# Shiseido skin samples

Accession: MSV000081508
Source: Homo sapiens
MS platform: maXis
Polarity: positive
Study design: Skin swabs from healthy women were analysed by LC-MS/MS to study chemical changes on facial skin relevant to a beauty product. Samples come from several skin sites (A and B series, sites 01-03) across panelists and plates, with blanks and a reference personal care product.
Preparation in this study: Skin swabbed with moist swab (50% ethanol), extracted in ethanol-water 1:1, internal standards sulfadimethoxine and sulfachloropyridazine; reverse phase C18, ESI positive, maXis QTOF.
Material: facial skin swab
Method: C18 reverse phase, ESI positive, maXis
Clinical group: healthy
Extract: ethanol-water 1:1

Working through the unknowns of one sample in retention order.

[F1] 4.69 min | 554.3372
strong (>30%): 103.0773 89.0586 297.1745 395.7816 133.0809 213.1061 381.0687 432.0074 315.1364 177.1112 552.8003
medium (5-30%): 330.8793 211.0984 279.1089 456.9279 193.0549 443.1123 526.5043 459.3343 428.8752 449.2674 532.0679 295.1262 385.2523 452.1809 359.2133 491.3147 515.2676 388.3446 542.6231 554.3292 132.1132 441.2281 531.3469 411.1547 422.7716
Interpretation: Low-mass fragments fit 132.1132 C5H14N3O+, 103.0773 C5H11O2+, 89.0586 C4H9O2+.

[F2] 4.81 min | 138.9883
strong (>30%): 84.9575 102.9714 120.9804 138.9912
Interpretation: Likely inorganic or metal-containing ion. A better scan would help confirm this. Confidence 0.77.

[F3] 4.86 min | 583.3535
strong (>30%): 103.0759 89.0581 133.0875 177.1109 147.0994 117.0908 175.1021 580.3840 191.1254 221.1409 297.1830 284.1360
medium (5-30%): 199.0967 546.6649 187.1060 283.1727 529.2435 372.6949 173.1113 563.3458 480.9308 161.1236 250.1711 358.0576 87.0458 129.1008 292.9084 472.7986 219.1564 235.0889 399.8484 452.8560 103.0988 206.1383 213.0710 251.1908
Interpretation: Mass differences fit HF to 563.3458. Low-mass fragments fit 103.0988 C3H11N4+, 89.0581 C4H9O2+, 87.0458 C4H7O2+.

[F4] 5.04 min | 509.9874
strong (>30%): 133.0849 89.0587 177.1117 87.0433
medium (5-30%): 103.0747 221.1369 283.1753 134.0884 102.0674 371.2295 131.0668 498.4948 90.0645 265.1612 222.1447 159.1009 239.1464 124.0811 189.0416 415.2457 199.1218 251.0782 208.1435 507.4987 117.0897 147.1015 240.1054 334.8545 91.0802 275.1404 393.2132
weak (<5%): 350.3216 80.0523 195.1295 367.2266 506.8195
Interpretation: Low-mass fragments fit 89.0587 C4H9O2+, 87.0433 C4H7O2+.

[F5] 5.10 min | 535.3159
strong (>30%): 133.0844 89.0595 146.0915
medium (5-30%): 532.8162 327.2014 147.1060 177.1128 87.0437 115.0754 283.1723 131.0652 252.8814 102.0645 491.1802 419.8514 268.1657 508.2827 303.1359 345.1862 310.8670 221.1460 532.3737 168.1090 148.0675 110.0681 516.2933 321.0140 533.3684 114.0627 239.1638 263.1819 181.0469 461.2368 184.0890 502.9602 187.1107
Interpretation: Low-mass fragments fit 102.0645 C3H8N3O+, 89.0595 C4H9O2+, 87.0437 C4H7O2+.

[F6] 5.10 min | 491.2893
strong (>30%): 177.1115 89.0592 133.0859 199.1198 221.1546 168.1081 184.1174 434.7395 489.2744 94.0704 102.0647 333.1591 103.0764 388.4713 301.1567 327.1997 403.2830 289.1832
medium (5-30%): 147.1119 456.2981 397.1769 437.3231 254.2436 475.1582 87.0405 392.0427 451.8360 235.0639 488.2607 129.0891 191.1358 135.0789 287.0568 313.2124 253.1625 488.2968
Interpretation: Low-mass fragments fit 102.0647 C3H8N3O+, 89.0592 C4H9O2+.

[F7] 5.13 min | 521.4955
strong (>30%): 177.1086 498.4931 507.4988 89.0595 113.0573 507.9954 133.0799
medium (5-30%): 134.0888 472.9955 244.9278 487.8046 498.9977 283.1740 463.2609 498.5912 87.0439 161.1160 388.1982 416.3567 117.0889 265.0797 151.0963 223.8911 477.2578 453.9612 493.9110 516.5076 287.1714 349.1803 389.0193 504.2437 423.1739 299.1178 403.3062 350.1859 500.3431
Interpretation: Low-mass fragments fit 89.0595 C4H9O2+, 87.0439 C4H7O2+.

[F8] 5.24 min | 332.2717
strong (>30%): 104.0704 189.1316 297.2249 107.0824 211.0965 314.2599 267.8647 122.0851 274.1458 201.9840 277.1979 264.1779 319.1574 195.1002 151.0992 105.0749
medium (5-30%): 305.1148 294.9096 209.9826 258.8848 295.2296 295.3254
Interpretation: Mass differences fit H2O to 314.2599. Low-mass fragments fit 104.0704 C4H10NO2+.
